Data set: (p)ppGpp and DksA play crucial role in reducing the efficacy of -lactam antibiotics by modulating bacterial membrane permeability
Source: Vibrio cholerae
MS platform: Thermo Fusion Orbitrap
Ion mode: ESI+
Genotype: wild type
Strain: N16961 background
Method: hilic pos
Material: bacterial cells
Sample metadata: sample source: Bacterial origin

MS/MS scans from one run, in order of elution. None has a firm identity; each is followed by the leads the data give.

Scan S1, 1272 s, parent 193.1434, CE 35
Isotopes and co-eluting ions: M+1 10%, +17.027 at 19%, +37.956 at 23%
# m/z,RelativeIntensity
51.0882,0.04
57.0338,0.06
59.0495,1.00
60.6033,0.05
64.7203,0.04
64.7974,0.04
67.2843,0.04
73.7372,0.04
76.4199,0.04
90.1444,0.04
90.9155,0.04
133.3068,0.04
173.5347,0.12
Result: Ion formula C9H21O4+; adduct and structure open. Estimated probability 0.98.
Possible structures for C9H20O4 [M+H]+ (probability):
2-[2-(2-hydroxypropoxy)propoxy]propan-1-ol, CC(O)COC(C)COC(C)CO, p=0.37
CC(CO)OCCCOCCCO (in silico), p=0.03
none of these, p=0.60

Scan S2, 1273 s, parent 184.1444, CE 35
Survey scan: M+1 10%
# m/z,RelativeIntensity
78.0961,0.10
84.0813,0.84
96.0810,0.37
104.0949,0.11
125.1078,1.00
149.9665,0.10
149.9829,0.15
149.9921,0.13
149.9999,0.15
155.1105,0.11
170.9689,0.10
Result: Fragment formulas: 125.1078 C7H13N2+, 96.0810 C6H10N+, 84.0813 C5H10N+. Tentative composition C9H18N3O+. Estimated probability 0.82.

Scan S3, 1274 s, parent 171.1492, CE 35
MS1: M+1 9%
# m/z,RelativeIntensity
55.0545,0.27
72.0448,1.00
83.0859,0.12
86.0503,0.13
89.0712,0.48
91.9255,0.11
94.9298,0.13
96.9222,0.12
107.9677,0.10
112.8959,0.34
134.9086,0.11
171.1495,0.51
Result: Tentatively 3-Cyclohexyl-1,1-dimethylurea, CN(C)C(=O)NC1CCCCC1 (C9H18N2O, [M+H]+). Estimated probability 0.59.
Possible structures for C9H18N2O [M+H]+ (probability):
3-Cyclohexyl-1,1-dimethylurea, CN(C)C(=O)NC1CCCCC1, p=0.59
N,N,4,4,6-pentamethyl-5,6-dihydro-1,3-oxazin-2-amine, CC1CC(C)(C)N=C(N(C)C)O1, p=0.05
none of these, p=0.36

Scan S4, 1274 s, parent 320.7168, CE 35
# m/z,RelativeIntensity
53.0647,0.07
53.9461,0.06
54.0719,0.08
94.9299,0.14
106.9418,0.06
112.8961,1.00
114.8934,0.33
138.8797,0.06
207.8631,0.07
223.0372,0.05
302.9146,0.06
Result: Reads as inorganic or metal-containing ion. This scan alone may not settle the call. Estimated probability 0.78.

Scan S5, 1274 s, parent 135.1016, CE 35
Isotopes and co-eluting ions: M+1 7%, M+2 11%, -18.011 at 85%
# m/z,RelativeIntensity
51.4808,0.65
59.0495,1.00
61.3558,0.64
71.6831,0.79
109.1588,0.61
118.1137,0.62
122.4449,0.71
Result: Ion formula C6H15O3+; adduct and structure open. This scan alone may not settle the call. Some main peaks are unassigned, so the spectrum may be mixed.

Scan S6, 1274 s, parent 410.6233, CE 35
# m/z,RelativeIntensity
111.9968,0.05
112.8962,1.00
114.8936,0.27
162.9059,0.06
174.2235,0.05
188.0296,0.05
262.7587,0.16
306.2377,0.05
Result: Reads as inorganic or metal-containing ion. This scan alone may not settle the call. Estimated probability 0.78.

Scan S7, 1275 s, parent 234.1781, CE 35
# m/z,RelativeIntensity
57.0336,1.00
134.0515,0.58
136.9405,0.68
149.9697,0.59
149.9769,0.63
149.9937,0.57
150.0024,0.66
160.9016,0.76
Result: Tentative composition C12H25O4+. What was isolated is the M+1 isotope of that ion. The spectrum may be mixed.

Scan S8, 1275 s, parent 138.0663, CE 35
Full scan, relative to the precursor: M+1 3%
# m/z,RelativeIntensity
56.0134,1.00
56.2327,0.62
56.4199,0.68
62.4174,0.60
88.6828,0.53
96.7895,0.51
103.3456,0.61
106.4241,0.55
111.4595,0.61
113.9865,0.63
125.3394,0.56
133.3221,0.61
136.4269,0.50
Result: Ion formula C6H8N3O+; adduct and structure open. This scan alone may not settle the call. Some main peaks are unassigned, so the spectrum may be mixed.

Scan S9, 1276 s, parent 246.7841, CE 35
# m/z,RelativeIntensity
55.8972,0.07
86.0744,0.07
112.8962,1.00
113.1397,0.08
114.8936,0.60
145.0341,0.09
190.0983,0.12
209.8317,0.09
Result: Reads as inorganic or metal-containing ion. This scan alone may not settle the call. Estimated probability 0.78.

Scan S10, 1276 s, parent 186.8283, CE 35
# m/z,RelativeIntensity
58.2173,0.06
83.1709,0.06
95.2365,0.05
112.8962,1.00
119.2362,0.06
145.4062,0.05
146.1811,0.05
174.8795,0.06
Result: Reads as inorganic or metal-containing ion. This scan alone may not settle the call. Estimated probability 0.78.

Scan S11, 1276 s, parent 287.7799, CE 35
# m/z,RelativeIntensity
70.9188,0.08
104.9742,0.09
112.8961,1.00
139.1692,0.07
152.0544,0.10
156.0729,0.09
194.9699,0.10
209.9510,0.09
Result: Reads as inorganic or metal-containing ion. Estimated probability 0.65.

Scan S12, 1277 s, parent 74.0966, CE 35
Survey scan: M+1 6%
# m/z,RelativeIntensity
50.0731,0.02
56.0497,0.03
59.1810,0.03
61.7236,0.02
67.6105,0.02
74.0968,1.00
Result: Tentative composition C4H12N+. This scan alone may not settle the call.

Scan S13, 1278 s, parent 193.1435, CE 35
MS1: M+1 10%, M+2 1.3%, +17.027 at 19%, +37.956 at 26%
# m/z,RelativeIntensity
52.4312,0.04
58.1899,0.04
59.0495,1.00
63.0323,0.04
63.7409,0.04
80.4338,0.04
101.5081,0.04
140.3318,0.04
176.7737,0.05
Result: Ion formula C9H21O4+; adduct and structure open. This scan alone may not settle the call. Estimated probability 0.96.
Possible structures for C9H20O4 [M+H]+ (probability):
2-[2-(2-hydroxypropoxy)propoxy]propan-1-ol, CC(O)COC(C)COC(C)CO, p=0.30
CC(CO)OCCCOCCCO (in silico), p=0.03
none of these, p=0.67

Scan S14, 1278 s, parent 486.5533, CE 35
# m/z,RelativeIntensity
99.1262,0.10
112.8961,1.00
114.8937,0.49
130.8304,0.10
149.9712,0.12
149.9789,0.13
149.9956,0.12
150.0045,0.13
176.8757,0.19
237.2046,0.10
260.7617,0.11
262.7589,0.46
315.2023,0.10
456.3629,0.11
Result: Reads as inorganic or metal-containing ion. Estimated probability 0.80.

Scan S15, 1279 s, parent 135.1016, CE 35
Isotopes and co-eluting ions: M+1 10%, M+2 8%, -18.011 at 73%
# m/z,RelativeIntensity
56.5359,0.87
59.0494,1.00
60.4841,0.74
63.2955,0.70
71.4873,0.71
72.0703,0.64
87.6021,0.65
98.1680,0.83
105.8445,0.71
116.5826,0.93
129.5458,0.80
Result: Ion formula C6H15O3+; adduct and structure open. This scan alone may not settle the call. Some main peaks are unassigned, so the spectrum may be mixed.

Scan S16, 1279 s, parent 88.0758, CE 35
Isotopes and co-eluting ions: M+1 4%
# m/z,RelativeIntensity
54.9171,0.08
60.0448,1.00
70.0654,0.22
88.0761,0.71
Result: Neutral losses: H2O to 70.0654, C2H4 to 60.0448. Fragment formulas: 70.0654 C4H8N+, 60.0448 C2H6NO+. Likely formula C4H9NO ([M+H]+, ion C4H10NO+). Estimated probability 0.83.
Possible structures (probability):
N-ethylacetamide, CCNC(C)=O as [M+H]+, p=0.30
1-hydroxy-1-methylazetidin-1-ium, C[N+]1(O)CCC1 as [M]+, p=0.16
Butyramide, CCCC(N)=O as [M+H]+, p=0.11
none of these, p=0.43
